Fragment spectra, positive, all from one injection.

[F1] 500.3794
LARGE (20-100%): 115.0755 [C6H11O2+], 117.0911 [C6H13O2+], 175.1330 [C9H19O3+], 233.1747 [C12H25O4+] | SMALL (0-20%): 81.0701 [C6H9+], 89.0600, 91.0582, 93.0700 [C7H9+], 95.0489 [C6H7O+], 95.0857 [C7H11+], 97.0648 [C6H9O+], 99.0443 [C5H7O2+], 99.0805 [C6H11O+], 101.0960 [C6H13O+], 105.0699, 107.0856 [C8H11+], 109.0648 [C7H9O+], 109.1012 [C8H13+], 111.0806, 119.0860, 121.1008 [C9H13+], 123.0805 [C8H11O+], 125.0962, 133.1015, 135.0804, 137.0962, 139.0755, 146.0811, 153.0909 [C9H13O2+], 157.1217, 161.0958, 165.0905, 167.1071, 251.1851, 291.2174, 483.3537 [C24H51O9+ (loss of NH3)]
Interpretation: [M+NH4]+ of C24H50O9, probably PPG (8), CC(O)COC(C)COC(C)COC(C)COC(C)COC(C)COC(C)COC(C)CO. Likely class: Organooxygen compounds. It comes off at 8.0 min.
Possible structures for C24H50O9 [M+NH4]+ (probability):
PPG (8), CC(O)COC(C)COC(C)COC(C)COC(C)COC(C)COC(C)COC(C)CO, p=73%
OCCCOCCCOCCCOCCCOCCCOCCCOCCCOCCCO, p=5%
CC(O)COC(C)COC(C)COC(C)COCC(C)OCC(C)OCC(C)OCC(C)O, p=4%
not listed, p=18%

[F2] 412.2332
LARGE (20-100%): 85.0649 [C5H9O+], 107.0856 [C8H11+], 121.1012 [C9H13+], 149.0598 [C9H9O2+], 167.1068 [C10H15O2+], 336.0934, 394.1354 | SMALL (0-20%): 79.0543 [C6H7+], 81.0701 [C6H9+], 93.0699 [C7H9+], 95.0856 [C7H11+], 97.0649, 97.1011, 99.0441 [C5H7O2+], 105.0336 [C7H5O+], 105.0700, 109.0649 [C7H9O+], 121.0650, 123.0807 [C8H11O+], 125.0598, 125.0962 [C8H13O+], 131.0855 [C10H11+], 139.1118 [C9H15O+], 149.0962 [C10H13O+], 167.0705 [C9H11O3+], 181.0864 [C10H13O3+], 185.1173 [C10H17O3+], 199.1331, 211.0964 [C11H15O4+], 240.1573, 261.0129, 268.9784, 285.0098, 345.0544, 354.1041, 376.1246
Interpretation: Ion C21H34NO7+, likely [M+NH4]+ of C21H30O7; structure open. It comes off at 8.1 min.

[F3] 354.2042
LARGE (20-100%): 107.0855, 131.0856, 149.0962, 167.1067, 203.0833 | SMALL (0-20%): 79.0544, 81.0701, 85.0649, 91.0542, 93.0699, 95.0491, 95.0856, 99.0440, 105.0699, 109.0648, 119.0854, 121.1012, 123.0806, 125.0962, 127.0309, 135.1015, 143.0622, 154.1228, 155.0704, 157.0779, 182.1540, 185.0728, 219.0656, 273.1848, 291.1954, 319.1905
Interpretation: By mass alone: 167.1067 C10H15O2+, 149.0962 C10H13O+, 135.1015 C6H15O3+, 131.0856 C10H11+, 121.1012 C9H13+, 109.0648 C7H9O+, 107.0855 C8H11+, 105.0699 C8H9+, 85.0649 C5H9O+, 79.0544 C6H7+. It comes off at 8.1 min.

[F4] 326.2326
LARGE (20-100%): 117.0910 [C6H13O2+], 121.1012 [C9H13+], 131.0491 [C9H7O+ (loss of C9H25NO3)], 149.0598 [C9H9O2+ (loss of C9H23NO2)], 154.1226 [C9H16NO+ (loss of C9H16O3)], 157.0499 [C7H9O4+ (loss of C11H23N)], 175.0754 [C11H11O2+ (loss of C7H21NO2)], 193.0262, 215.0912, 219.1015, 233.0941, 273.1847 [C18H25O2+ (loss of 2 H2O + NH3)], 291.1964 [C18H27O3+ (loss of H2O + NH3)] | SMALL (0-20%): 79.0545 [C6H7+], 81.0701 [C6H9+], 93.0698 [C7H9+], 95.0855 [C7H11+], 99.0075 [C4H3O3+], 99.0440 [C5H7O2+], 105.0698 [C8H9+], 107.0855 [C8H11+], 109.1011 [C8H13+], 133.1012 [C10H13+ (loss of C8H19NO4)], 134.9843, 135.1017 [C6H15O3+ (loss of C12H17NO)], 135.1168 [C10H15+ (loss of C8H17NO4)], 143.0705 [C7H11O3+ (loss of C11H21NO)], 145.1013 [C11H13+ (loss of C7H19NO4)], 169.1224 [C10H17O2+ (loss of C8H15NO2)], 172.1334 [C9H18NO2+ (loss of C9H14O2)], 227.1794 [C17H23+ (loss of CH9NO4)], 251.0679, 255.1746 [C18H23O+ (loss of H9NO3)], 263.2003 [C17H27O2+ (loss of CH5NO2)], 290.2118 [C18H28NO2+ (loss of 2 H2O)], 291.1602
Interpretation: Ion formula probably C18H32NO4+. It comes off at 8.1 min.

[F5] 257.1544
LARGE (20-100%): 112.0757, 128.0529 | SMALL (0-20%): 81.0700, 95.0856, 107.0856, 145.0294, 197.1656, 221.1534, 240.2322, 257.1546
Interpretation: Ion formula C17H21O2+; adduct and structure open. May be an in-source fragment. Much of the strong signal is not assigned to this ion. It comes off at 8.2 min.

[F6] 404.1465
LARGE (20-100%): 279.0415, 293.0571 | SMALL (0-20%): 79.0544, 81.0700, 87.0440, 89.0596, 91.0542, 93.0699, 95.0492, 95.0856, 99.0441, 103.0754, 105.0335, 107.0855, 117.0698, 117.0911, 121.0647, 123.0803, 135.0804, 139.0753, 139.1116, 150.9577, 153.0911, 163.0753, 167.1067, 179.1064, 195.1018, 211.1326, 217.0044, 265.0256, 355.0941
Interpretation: Ion formula probably C15H33BrNO6+. What was isolated is the M+2 isotope of that ion. It comes off at 8.2 min.

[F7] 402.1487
LARGE (20-100%): 277.0435, 291.0591 [C12H20BrO3+ (loss of C3H13NO3)] | SMALL (0-20%): 79.0544 [C6H7+], 81.0700, 89.0598, 91.0534, 93.0699 [C7H9+], 95.0855, 99.0441 [C5H7O2+], 103.0754 [C5H11O2+], 105.0699, 107.0855 [C8H11+], 109.0650, 111.0804, 117.0701, 117.0910 [C6H13O2+], 119.0857, 121.0649, 123.0803 [C8H11O+], 125.0596, 125.0962, 135.0804 [C9H11O+], 135.1015, 139.0753, 148.9597 [C4H6BrO+], 151.0754 [C9H11O2+], 153.0912, 167.1067 [C10H15O2+], 169.0859 [C9H13O3+], 171.1014, 179.1067, 211.1322, 215.0066, 251.1276, 263.0277, 353.0957
Interpretation: Ion formula probably C15H33BrNO6+. It comes off at 8.2 min.

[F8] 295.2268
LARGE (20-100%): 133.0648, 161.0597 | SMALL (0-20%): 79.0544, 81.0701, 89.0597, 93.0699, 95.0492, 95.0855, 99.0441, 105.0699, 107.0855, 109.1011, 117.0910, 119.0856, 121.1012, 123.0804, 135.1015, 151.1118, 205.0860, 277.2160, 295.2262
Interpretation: Ion formula C18H31O3+; adduct and structure open. It comes off at 8.2 min.

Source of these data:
Source given for the study: environmental samples
Instrument: Q Exactive
Preparation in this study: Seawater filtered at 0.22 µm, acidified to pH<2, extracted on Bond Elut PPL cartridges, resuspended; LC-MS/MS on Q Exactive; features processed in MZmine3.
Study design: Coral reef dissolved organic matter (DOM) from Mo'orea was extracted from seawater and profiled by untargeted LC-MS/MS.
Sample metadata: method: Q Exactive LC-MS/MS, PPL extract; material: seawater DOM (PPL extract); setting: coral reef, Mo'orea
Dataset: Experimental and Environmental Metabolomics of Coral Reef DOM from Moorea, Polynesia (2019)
